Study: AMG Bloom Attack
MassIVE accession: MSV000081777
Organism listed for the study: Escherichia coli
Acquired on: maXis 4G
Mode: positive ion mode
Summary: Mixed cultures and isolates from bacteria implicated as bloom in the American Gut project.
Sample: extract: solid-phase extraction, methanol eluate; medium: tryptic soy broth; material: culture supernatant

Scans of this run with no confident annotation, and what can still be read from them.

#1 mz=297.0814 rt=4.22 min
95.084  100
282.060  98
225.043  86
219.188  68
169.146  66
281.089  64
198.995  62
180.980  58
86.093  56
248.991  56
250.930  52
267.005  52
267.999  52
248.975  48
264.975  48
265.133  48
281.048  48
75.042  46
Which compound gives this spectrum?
By mass alone: 95.084 C7H11+. No formula scored well. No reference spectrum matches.

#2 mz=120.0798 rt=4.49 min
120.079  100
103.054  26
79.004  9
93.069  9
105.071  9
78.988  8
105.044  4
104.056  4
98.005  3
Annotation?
Composition C8H10N+; not identified further. This scan alone may not settle the call.

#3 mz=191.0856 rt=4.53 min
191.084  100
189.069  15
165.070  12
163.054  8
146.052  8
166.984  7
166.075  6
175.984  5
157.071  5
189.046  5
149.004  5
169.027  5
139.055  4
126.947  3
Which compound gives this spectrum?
Best ion formula, uncertain: C15H11+.

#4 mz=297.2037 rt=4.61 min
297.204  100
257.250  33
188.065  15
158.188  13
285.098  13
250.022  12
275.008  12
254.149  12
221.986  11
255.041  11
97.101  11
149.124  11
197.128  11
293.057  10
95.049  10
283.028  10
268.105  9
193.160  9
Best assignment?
By mass alone: 97.101 C7H13+, 95.049 C6H7O+. No formula scored well. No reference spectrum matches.

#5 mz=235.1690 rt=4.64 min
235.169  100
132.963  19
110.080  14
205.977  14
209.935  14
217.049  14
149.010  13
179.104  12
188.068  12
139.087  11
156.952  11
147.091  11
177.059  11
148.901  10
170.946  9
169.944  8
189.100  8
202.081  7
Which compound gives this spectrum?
Best ion formula, uncertain: C15H23O2+. This scan alone may not settle the call. Some main peaks are unassigned, so the spectrum may be mixed.

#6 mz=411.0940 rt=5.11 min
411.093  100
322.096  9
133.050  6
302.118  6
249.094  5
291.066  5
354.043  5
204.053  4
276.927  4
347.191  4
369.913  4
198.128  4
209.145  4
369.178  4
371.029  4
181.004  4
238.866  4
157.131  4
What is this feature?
Best ion formula, uncertain: C20H15F3N2NaO3+. Another ion of the same compound would help confirm this.

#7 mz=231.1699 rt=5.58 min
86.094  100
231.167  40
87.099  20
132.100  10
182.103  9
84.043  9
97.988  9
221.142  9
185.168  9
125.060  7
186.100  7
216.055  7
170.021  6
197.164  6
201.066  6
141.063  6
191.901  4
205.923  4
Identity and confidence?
Composition C11H23N2O3+; not identified further. This scan alone may not settle the call. Some main peaks are unassigned, so the spectrum may be mixed.

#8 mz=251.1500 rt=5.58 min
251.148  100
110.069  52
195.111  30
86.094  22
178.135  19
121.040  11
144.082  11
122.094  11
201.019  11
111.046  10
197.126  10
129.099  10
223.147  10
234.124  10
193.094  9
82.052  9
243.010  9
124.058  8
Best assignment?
C12H19N4O2+; most likely C12H18N4O2 as [M+H]+. No structure assigned.

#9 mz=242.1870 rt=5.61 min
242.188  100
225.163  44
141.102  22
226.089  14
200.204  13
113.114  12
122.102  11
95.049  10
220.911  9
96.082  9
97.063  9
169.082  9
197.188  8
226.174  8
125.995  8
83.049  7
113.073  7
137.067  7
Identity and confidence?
By mass alone: 83.049 C5H7O+. No formula scored well. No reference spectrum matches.

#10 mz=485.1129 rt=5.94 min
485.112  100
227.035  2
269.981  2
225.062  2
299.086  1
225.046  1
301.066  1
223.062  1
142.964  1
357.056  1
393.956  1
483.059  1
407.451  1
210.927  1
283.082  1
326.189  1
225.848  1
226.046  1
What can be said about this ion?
Best ion formula, uncertain: C23H21F3N2NaO3S+. Another ion of the same compound would help confirm this.
Peak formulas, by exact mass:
485.112: C23H21F3N2NaO3S+ precursor
223.062: C12H9FN2Na+

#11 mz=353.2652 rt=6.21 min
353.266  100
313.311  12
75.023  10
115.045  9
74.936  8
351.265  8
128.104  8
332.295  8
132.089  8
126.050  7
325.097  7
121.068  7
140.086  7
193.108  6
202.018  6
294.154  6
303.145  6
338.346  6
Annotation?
Composition C19H38NaO4+; not identified further. Another ion of the same compound would help confirm this.

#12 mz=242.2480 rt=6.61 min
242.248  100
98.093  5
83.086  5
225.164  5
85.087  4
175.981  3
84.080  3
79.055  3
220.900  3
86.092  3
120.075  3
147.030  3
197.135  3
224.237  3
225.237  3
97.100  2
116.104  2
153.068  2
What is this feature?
C15H32NO+; most likely C15H31NO as [M+H]+. No structure assigned.

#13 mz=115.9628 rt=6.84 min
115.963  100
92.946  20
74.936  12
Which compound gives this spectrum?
Likely inorganic or metal-containing ion. This scan alone may not settle the call.

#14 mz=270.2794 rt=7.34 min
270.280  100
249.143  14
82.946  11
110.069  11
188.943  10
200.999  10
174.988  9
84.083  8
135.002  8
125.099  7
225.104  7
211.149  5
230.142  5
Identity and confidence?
Best ion formula, uncertain: C17H36NO+. This scan alone may not settle the call.

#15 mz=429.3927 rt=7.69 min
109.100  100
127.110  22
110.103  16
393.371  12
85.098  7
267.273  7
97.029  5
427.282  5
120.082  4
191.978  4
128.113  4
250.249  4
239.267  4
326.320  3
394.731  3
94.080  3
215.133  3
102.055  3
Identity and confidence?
Best ion formula, uncertain: C26H53O4+. Another ion of the same compound would help confirm this.
Peak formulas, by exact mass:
393.371: C26H49O2+ (loss of 2 H2O)
109.100: C8H13+
97.029: C5H5O2+

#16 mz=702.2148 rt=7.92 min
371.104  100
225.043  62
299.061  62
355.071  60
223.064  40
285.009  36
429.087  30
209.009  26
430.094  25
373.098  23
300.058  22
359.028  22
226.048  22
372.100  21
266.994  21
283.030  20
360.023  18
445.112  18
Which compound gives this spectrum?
Likely siloxane background ion. This scan alone may not settle the call.

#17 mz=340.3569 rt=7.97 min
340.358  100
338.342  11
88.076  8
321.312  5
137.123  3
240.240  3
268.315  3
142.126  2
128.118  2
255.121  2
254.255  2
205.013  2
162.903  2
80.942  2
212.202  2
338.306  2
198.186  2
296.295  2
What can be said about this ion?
By mass alone: 88.076 C4H10NO+. Ranked ion formulas (unconfirmed): C22H46NO+, score 0.36. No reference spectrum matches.

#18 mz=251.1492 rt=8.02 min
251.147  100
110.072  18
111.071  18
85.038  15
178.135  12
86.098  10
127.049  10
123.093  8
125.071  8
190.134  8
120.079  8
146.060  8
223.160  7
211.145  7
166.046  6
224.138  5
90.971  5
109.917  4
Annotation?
Best ion formula, uncertain: C12H19N4O2+. This scan alone may not settle the call.

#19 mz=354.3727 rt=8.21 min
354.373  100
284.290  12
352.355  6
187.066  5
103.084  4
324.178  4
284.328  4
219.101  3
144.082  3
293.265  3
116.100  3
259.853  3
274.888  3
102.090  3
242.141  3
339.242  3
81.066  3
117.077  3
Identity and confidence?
Best ion formula, uncertain: C23H48NO+.

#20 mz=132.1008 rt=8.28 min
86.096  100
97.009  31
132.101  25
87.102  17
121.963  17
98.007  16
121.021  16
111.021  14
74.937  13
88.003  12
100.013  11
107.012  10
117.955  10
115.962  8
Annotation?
Best ion formula, uncertain: C6H14NO2+. This scan alone may not settle the call. Some main peaks are unassigned, so the spectrum may be mixed.

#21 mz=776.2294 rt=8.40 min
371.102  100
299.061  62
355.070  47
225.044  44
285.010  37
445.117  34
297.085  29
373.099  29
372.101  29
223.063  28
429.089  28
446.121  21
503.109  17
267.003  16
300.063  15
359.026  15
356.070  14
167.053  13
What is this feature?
Likely siloxane background ion. This scan alone may not settle the call.

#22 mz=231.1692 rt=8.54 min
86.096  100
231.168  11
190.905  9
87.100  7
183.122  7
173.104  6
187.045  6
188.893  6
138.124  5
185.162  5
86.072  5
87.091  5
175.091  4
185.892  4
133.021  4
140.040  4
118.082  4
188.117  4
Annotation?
C11H23N2O3+; most likely C11H22N2O3 as [M+H]+. No structure assigned. Likely class: Carboxylic acids and derivatives.
Peak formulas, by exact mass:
231.168: C11H23N2O3+ precursor
87.091: C4H11N2+ (loss of C7H12O3)
86.096: C5H12N+ (loss of C6H11NO3)
Ranked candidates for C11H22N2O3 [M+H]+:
13% H-Ile-Val-OH, CCC(C)C(N)C(=O)NC(C(=O)O)C(C)C
7% Leucylvaline, CC(C)CC(N)C(=O)NC(C(=O)O)C(C)C
80% other

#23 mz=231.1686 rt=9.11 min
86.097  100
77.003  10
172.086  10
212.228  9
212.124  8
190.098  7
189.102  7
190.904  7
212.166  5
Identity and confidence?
Best ion formula, uncertain: C11H23N2O3+. This scan alone may not settle the call.

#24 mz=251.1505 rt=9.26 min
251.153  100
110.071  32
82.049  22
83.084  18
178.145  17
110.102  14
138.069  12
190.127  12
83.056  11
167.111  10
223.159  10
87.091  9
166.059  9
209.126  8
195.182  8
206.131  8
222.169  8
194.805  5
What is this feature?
By mass alone: 87.091 C4H11N2+, 83.084 C6H11+. No formula scored well. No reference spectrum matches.

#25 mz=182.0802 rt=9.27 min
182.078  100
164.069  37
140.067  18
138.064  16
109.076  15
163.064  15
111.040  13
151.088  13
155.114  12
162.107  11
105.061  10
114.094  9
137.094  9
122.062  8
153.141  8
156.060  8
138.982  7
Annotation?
Precursor loses H2O to 164.069. By mass alone: 109.076 C6H9N2+. No formula scored well. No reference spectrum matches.
